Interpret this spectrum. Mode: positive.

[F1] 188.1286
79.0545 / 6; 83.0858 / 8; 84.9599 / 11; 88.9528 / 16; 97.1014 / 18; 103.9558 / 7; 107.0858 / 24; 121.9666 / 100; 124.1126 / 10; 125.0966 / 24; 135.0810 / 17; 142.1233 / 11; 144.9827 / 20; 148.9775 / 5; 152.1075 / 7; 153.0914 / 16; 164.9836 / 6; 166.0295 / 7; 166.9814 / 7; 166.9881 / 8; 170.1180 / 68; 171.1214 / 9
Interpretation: Fragment formulas: 170.1180 C9H16NO2+, 153.0914 C9H13O2+, 135.0810 C9H11O+, 125.0966 C8H13O+, 107.0858 C8H11+, 97.1014 C7H13+. Ion formula C9H18NO3+; adduct and structure open. tR 102 s.

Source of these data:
MS platform: Q-Exactive
Run type: blank
Data set: assorted dataset
Tags: hypoxia atherosclerosis sleep apnea
Repository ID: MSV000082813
